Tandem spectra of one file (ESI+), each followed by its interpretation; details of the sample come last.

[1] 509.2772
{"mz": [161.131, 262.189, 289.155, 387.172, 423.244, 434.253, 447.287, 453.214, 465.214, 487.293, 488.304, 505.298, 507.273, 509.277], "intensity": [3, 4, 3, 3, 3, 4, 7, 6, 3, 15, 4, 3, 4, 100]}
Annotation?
Best ion formula, uncertain: C29H43NaO4P+. This ion alone may not settle the call. It comes off at 8.9 min.

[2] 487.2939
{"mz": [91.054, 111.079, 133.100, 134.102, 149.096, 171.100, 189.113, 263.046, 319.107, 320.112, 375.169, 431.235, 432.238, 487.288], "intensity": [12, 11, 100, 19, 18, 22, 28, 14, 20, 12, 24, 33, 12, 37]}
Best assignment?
Ion C29H44O4P+, likely [M+H]+ of C29H43O4P; structure open. A better scan would help confirm this. It comes off at 9.0 min.
Structure candidates for C29H43O4P [M+H]+, most likely first: CC(C)(C)c1cc2c(c(C(C)(C)C)c1)OP(=O)(O)Oc1c(cc(C(C)(C)C)cc1C(C)(C)C)C2, p=0.28; none of these, p=0.72
Annotated peaks: 91.054 C7H7+; 111.079 C7H11O+; 133.100 C10H13+; 149.096 C10H13O+; 319.107 C17H20O4P+; 375.169 C21H28O4P+; 431.235 C25H36O4P+

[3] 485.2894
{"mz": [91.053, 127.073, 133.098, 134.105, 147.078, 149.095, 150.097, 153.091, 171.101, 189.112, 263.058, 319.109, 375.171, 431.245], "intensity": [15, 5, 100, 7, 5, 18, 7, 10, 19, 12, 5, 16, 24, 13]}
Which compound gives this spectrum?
Best ion formula, uncertain: C29H41O6+. Some main peaks are unassigned, so the spectrum may be mixed. It comes off at 9.0 min.

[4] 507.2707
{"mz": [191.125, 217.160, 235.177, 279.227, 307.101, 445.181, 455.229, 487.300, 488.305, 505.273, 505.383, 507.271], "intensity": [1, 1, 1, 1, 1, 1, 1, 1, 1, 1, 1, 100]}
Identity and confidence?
Best ion formula, uncertain: C29H40NaO6+. This ion alone may not settle the call. It comes off at 9.0 min.

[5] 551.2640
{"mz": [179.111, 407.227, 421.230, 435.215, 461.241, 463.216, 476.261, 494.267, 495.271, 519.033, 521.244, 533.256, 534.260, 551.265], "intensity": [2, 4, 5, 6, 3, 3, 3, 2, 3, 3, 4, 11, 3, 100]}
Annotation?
Unknown. It comes off at 9.1 min.

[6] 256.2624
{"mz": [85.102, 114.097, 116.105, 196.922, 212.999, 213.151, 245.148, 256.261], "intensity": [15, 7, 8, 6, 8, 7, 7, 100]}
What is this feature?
Best ion formula, uncertain: C16H34NO+. It comes off at 9.1 min.

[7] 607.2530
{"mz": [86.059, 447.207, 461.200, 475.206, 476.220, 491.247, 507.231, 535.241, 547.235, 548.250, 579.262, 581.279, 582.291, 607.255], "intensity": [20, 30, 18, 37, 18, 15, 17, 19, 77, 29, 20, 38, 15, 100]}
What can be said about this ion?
Best ion formula, uncertain: C35H35N4O6+. A better scan would help confirm this. It comes off at 9.2 min.
Annotated peaks: 86.059 C4H8NO+; 447.207 C30H27N2O2+; 461.200 C34H25N2+; 475.206 C29H31O6+; 547.235 C33H31N4O4+; 548.250 C34H34N3O4+; 579.262 C34H35N4O5+; 607.255 precursor

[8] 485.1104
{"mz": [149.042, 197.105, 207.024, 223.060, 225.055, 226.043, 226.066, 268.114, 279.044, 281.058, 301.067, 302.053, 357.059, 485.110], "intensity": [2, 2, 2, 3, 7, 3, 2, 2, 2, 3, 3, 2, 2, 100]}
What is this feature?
Best ion formula, uncertain: C23H21F3N2NaO3S+. This ion alone may not settle the call. It comes off at 9.2 min.

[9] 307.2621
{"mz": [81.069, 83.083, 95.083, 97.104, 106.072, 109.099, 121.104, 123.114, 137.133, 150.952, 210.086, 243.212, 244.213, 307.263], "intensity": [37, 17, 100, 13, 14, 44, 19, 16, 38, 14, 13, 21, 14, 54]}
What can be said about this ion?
The ion is C20H35O2+. Some main peaks are unassigned, so the spectrum may be mixed. It comes off at 9.2 min.

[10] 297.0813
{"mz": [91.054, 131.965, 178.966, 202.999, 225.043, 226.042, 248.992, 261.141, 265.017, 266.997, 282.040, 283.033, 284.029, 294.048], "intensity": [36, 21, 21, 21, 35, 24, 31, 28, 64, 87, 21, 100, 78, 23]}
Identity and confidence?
Reads as siloxane background ion. A better scan would help confirm this. It comes off at 9.2 min.

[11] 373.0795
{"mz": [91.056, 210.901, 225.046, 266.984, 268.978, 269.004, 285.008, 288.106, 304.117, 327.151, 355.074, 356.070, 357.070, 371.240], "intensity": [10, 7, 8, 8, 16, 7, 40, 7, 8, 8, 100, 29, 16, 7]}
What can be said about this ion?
Reads as siloxane background ion. It comes off at 9.3 min.

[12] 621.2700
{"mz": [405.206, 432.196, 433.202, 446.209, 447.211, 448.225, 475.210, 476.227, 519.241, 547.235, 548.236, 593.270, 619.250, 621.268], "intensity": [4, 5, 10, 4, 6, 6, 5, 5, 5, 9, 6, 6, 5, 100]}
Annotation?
Mass differences fit CO to 593.270, C6H10O4 to 475.210. It comes off at 9.3 min.

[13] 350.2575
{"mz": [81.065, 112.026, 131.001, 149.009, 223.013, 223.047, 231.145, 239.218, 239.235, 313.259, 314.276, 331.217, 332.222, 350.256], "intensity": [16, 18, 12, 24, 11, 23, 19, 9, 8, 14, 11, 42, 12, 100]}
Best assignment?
No confident match or formula. It comes off at 9.4 min.

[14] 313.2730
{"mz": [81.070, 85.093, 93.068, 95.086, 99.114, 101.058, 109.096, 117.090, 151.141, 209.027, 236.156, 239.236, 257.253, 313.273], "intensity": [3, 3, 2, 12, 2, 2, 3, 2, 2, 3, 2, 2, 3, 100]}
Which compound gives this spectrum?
Ion C19H37O3+, likely [M+H]+ of C19H36O3; structure open. It comes off at 9.4 min.

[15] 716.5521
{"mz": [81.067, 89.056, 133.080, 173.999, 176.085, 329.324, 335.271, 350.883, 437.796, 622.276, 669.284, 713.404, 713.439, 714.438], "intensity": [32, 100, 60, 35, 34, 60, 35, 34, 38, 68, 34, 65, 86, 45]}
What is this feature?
Best ion formula, uncertain: C36H78NO12+. The call may need more than this one scan. Some main peaks are unassigned, so the spectrum may be mixed. It comes off at 9.5 min.

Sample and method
Species: Citrus sinensis
MS platform: maXis 4G
Study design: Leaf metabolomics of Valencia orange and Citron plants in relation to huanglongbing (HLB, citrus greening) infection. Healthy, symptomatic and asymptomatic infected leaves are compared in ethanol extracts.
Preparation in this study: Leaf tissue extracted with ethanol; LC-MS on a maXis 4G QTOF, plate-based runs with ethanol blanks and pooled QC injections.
Material: leaf
Strain: Valencia orange
Extract: ethanol
Dataset: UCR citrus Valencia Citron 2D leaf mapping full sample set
